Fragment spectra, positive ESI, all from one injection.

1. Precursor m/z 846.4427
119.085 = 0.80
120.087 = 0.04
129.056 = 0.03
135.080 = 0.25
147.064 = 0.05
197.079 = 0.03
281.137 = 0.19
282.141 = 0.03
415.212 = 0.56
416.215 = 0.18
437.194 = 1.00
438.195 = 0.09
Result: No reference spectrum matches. No formula scored well. Small ions: 135.080 C9H11O+, 119.085 C9H11+. Observed at 4.6 min.

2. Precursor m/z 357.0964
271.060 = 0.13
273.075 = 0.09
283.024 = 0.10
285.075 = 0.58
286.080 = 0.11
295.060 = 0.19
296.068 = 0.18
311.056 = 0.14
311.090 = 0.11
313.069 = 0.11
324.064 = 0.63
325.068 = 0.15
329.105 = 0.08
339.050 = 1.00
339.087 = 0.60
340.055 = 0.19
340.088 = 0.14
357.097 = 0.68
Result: The ion is C19H17O7+. This scan alone may not settle the call. Observed at 3.7 min.

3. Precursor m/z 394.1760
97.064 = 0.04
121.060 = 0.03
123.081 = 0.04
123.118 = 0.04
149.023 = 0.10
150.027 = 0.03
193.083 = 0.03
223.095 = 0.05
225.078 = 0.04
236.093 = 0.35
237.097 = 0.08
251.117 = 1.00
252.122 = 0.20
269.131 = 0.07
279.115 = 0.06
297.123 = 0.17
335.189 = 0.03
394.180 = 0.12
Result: Tentatively Fumindoline B, COc1ccc2c(c1)[nH]c1c(C=C(C)C)nc(C(=O)N3CCCC3C(=O)O)cc12 (C22H23N3O4, [M+H]+). Class: Harmala alkaloids. Confidence 0.61. Observed at 3.4 min.
Structure candidates for C22H23N3O4 [M+H]+, most likely first: Fumindoline B, COc1ccc2c(c1)[nH]c1c(C=C(C)C)nc(C(=O)N3CCCC3C(=O)O)cc12, p=0.61; other, p=0.39
Assigned peaks: 97.064 = C6H9O+; 149.023 = C8H5O3+; 223.095 = C12H15O4+; 236.093 = C15H12N2O+•; 251.117 = C16H15N2O+; 269.131 = C21H17+

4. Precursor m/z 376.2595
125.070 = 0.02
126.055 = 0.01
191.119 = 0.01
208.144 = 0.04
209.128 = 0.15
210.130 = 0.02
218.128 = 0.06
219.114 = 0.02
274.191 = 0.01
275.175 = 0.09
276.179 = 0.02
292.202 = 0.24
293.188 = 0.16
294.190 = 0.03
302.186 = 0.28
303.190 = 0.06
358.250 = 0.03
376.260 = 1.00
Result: Likely CC(C)(C)C(=O)Nc1cc(NC(=O)C(C)(C)C)cc(NC(=O)C(C)(C)C)c1 (C21H33N3O3, [M+H]+). Class: Benzene and substituted derivatives. Confidence 0.71. Observed at 4.4 min.
Structure candidates for C21H33N3O3 [M+H]+, most likely first: CC(C)(C)C(=O)Nc1cc(NC(=O)C(C)(C)C)cc(NC(=O)C(C)(C)C)c1, p=0.71; other, p=0.29
Assigned peaks: 125.070 = C6H9N2O+; 126.055 = C6H8NO2+; 208.144 = C11H18N3O+; 209.128 = C11H17N2O2+; 218.128 = C12H16N3O+; 274.191 = C16H24N3O+; 275.175 = C16H23N2O2+ (piece *c1cc(NC(=O)C(C)(C)C)cc(NC(=O)C(C)(C)C)c1); 292.202 = C18H28O3+•; 302.186 = C19H26O3+•; 376.260 = C21H34N3O3+ (precursor)

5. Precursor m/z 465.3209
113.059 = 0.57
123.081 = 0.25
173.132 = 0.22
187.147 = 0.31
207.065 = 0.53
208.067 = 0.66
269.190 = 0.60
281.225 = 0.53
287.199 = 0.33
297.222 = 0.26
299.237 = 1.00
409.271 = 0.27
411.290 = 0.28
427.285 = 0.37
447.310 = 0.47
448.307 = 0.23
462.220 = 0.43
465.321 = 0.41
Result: Best ion formula, uncertain: C27H45O6+. Observed at 3.9 min.

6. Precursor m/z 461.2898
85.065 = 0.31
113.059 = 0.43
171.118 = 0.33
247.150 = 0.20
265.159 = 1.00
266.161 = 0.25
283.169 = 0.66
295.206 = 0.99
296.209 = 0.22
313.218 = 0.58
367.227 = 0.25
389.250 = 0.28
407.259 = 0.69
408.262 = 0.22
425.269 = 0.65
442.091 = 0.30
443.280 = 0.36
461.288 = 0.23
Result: The ion is C27H41O6+. This scan alone may not settle the call. Observed at 4.2 min.

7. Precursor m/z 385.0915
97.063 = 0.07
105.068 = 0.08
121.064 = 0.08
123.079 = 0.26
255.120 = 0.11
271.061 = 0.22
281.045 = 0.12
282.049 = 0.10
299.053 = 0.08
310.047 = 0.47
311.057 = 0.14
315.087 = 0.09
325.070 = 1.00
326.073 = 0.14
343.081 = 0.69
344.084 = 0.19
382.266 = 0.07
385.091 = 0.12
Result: C20H17O8+; most likely C20H16O8 as [M+H]+. No structure assigned. Observed at 4.4 min.

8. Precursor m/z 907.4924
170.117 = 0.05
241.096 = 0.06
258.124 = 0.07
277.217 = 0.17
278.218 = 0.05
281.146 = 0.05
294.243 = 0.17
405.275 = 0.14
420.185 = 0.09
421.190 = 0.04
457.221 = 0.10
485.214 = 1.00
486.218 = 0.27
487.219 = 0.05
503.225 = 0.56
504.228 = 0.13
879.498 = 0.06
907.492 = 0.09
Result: Tentatively Aselacin C, CCCCCC=CC=CC(=O)CCCCCCCC(=O)NC(CCC(N)=O)C(=O)NC1C(=O)NCCC(=O)NC(Cc2c[nH]c3ccccc23)C(=O)NC(CO)C(=O)NCC(=O)OC1C or a related isomer (C46H66N8O11, [M+H]+). Class: Peptidomimetics. Confidence 0.52. Observed at 4.6 min.
Structure candidates for C46H66N8O11 [M+H]+, most likely first: Aselacin C, CCCCCC=CC=CC(=O)CCCCCCCC(=O)NC(CCC(N)=O)C(=O)NC1C(=O)NCCC(=O)NC(Cc2c[nH]c3ccccc23)C(=O)NC(CO)C(=O)NCC(=O)OC1C, p=0.52; other, p=0.48
Assigned peaks: 170.117 = C9H16NO2+; 241.096 = C14H13N2O2+; 258.124 = C14H16N3O2+; 281.146 = C10H17N8O2+; 405.275 = C24H33N6+; 485.214 = C27H33O8+; 907.492 = C46H67N8O11+ (precursor)

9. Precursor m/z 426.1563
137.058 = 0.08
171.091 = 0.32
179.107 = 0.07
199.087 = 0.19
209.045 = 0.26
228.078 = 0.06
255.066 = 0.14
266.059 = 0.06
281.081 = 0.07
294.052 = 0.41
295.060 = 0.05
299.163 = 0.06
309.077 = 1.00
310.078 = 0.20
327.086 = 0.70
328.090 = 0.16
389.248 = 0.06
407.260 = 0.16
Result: C24H20N5O3+; most likely C24H19N5O3 as [M+H]+. No structure assigned. This scan alone may not settle the call. Confidence 0.73. Observed at 3.8 min.
Structure candidates for C24H21N5O4 [M+H-H2O]+, most likely first: BRD-K35234321-001-01-9, CC1C(=O)N2c3ccccc3C3(O)CC4C(=O)NC(C)(c5nc6ccccc6c(=O)n54)N1C23, p=0.16; Fumiquinazoline, CC1NC2N(C1=O)c1ccccc1C21CC2C(=O)NC(C)(O1)c1nc3ccccc3c(=O)n12, p=0.08; Cottoquinazoline F, CC1NC2N(C1=O)c1ccccc1C21CC2C(=O)N(C)C(O1)c1nc3ccccc3c(=O)n12, p=0.03; other, p=0.73
Assigned peaks: 171.091 = C11H11N2+; 327.086 = C19H11N4O2+ (C5H9NO lost)

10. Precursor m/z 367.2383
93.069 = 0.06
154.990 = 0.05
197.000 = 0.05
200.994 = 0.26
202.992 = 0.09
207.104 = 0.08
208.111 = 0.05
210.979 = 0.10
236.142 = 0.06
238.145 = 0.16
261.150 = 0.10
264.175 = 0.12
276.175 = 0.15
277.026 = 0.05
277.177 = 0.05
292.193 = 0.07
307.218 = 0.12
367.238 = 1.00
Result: The ion is C23H31N2O2+. Observed at 3.5 min.

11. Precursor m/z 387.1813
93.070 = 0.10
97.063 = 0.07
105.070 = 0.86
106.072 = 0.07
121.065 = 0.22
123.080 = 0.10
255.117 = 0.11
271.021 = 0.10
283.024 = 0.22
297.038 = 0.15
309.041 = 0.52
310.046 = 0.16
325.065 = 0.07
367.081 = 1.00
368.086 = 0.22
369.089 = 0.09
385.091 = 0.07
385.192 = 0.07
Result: Best ion formula, uncertain: C22H27O6+. This scan alone may not settle the call. Much of the strong signal is not assigned to this ion. Observed at 4.3 min.

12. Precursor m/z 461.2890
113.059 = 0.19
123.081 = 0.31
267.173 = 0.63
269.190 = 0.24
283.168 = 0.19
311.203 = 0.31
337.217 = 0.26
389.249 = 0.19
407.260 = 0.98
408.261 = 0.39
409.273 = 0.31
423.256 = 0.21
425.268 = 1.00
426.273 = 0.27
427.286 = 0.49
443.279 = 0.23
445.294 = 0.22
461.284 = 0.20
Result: Best ion formula, uncertain: C27H41O6+. Observed at 3.6 min.

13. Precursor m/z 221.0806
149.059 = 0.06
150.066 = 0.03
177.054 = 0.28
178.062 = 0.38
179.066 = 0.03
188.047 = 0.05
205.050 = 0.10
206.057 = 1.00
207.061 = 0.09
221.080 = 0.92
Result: [M+H]+ of C12H12O4; probably Eugenitin, COc1cc2oc(C)cc(=O)c2c(O)c1C or a near isomer. Class: Benzopyrans. Confidence 0.78. Observed at 4.4 min.
Structure candidates for C12H12O4 [M+H]+, most likely first: Eugenitin, COc1cc2oc(C)cc(=O)c2c(O)c1C, p=0.31; 2,6-dimethyl-5-methoxyl-7-hydroxylchromone, COc1c(C)c(O)cc2oc(C)cc(=O)c12, p=0.06; Isoeugenitin, COc1cc(O)c2c(=O)cc(C)oc2c1C, p=0.04; other, p=0.59
Assigned peaks: 149.059 = C9H9O2+ (C3H4O2 lost); 177.054 = C10H9O3+ (C2H4O lost); 178.062 = C10H10O3+•; 205.050 = C11H9O4+ (CH4 lost); 206.057 = C11H10O4+•; 221.080 = C12H13O4+ (precursor)

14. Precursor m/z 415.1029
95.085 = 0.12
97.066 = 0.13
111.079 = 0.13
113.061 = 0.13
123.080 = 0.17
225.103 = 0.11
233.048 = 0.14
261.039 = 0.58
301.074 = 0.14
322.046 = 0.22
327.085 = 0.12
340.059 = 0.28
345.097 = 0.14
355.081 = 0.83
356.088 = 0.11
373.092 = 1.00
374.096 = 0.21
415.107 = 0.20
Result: Best ion formula, uncertain: C21H19O9+. This scan alone may not settle the call. Observed at 4.3 min.

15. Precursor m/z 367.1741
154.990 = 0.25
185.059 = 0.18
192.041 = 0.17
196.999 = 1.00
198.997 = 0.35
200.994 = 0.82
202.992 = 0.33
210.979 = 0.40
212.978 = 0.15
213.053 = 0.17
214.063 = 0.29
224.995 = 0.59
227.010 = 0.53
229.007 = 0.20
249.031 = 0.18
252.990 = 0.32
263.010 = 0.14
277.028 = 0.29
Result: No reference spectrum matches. No formula scored well. Observed at 3.7 min.

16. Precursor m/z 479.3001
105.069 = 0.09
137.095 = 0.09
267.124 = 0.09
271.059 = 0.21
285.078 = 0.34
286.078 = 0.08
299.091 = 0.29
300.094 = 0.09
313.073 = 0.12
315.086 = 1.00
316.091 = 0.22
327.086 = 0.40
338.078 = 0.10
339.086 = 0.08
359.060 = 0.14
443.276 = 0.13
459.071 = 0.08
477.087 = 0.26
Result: Best ion formula, uncertain: C27H43O7+. Much of the strong signal is not assigned to this ion. Observed at 3.3 min.

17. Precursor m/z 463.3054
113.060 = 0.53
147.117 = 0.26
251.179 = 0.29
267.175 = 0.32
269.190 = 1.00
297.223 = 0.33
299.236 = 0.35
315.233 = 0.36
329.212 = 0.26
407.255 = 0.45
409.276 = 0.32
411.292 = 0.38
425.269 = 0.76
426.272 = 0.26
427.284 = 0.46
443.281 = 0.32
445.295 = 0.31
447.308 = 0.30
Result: Best ion formula, uncertain: C27H43O6+. Observed at 3.8 min.

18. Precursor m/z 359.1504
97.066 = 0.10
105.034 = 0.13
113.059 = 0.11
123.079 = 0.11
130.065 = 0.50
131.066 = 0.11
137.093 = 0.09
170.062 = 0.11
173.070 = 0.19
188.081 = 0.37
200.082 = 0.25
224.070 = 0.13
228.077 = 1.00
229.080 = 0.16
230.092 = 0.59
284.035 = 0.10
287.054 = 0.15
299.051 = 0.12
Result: C21H19N4O2+; most likely C21H18N4O2 as [M+H]+. No structure assigned. Class: Diazanaphthalenes. Confidence 0.92. Observed at 3.8 min.
Structure candidates for C21H18N4O2 [M+H]+, most likely first: Fumiquinazoline F, CC1N=C(O)C(Cc2c[nH]c3ccccc23)n2c1nc1ccccc1c2=O, p=0.30; CC1C(=O)NC(Cc2c[nH]c3ccccc23)c2nc3ccccc3c(=O)n21, p=0.05; CC1NC(=O)C(Cn2ccc3ccccc32)n2c1nc1ccccc1c2=O, p=0.04; CN1Cc2nc3ccccc3c(=O)n2C(Cc2c[nH]c3ccccc23)C1=O (in silico), p=0.03; other, p=0.58
Assigned peaks: 113.059 = C6H9O2+; 130.065 = C9H8N+; 173.070 = C10H9N2O+; 188.081 = C10H10N3O+; 200.082 = C11H10N3O+; 224.070 = C14H10NO2+; 230.092 = C12H12N3O2+

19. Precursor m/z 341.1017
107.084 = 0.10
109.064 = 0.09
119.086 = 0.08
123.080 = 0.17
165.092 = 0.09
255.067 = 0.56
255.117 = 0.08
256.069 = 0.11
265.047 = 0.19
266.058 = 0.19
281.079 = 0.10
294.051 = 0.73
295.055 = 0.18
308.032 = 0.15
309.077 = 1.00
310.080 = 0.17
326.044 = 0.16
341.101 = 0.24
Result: C19H17O6+; most likely C19H16O6 as [M+H]+. No structure assigned. Observed at 4.1 min.

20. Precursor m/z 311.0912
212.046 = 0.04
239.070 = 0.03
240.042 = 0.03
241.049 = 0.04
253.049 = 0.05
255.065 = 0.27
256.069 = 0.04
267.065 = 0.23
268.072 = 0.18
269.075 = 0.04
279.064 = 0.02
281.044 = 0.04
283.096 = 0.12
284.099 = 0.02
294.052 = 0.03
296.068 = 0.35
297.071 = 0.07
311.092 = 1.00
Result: C18H15O5+; most likely C18H14O5 as [M+H]+. No structure assigned. Confidence 0.99. Observed at 4.1 min.
Assigned peaks: 212.046 = C13H8O3+•; 239.070 = C15H11O3+ (C3H4O2 lost); 241.049 = C14H9O4+ (C4H6O lost); 253.049 = C15H9O4+ (C3H6O lost); 255.065 = C15H11O4+ (C3H4O lost); 267.065 = C16H11O4+ (C2H4O lost); 268.072 = C16H12O4+•; 279.064 = C17H11O4+ (CH4O lost); 281.044 = C16H9O5+ (C2H6 lost); 283.096 = C17H15O4+ (CO lost); 311.092 = C18H15O5+ (precursor)

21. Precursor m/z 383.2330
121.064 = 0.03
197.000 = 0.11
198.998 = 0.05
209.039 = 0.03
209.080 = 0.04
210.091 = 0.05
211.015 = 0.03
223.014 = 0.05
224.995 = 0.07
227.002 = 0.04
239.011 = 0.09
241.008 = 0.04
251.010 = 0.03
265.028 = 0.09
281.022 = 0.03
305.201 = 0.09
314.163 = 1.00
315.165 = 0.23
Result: Best ion formula, uncertain: C23H31N2O3+. This scan alone may not settle the call. Observed at 3.2 min.

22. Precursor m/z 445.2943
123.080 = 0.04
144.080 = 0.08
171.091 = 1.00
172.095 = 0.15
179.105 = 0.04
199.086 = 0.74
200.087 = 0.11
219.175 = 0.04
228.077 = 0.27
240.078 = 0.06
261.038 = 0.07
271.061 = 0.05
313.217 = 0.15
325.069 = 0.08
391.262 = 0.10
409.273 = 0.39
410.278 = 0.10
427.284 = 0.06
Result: The ion is C27H41O5+. This scan alone may not settle the call. Much of the strong signal is not assigned to this ion. Observed at 3.8 min.

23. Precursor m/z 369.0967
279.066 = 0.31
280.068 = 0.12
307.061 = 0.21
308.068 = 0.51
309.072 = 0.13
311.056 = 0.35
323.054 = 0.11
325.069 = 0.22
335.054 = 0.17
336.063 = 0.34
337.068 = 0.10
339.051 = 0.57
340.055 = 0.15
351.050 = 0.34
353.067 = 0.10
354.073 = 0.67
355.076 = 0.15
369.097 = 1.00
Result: C20H17O7+; most likely C20H16O7 as [M+H]+. No structure assigned. Observed at 4.1 min.

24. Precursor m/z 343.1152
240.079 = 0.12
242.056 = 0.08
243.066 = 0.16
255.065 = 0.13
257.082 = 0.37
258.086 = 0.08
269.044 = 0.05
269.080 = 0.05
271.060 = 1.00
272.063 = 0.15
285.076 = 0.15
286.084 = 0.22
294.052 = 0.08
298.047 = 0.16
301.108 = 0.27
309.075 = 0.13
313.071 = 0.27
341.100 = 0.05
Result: Best ion formula, uncertain: C17H20NaO6+. This scan alone may not settle the call. Observed at 4.0 min.

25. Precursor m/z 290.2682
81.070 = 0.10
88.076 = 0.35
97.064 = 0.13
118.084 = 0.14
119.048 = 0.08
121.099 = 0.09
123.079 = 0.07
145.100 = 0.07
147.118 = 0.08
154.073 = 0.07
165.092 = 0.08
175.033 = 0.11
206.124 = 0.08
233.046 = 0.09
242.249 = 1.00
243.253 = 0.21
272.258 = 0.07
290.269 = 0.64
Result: Best ion formula, uncertain: C16H36NO3+. This scan alone may not settle the call. Observed at 4.1 min.

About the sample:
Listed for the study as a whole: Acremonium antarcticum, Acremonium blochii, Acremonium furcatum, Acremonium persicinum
Instrument: impact HD
Study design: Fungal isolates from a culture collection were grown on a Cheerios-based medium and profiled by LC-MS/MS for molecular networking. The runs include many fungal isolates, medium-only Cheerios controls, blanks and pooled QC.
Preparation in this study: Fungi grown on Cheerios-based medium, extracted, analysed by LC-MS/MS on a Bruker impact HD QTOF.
Medium: Cheerios-based medium
Method: LC-MS/MS, Bruker impact HD
Dataset: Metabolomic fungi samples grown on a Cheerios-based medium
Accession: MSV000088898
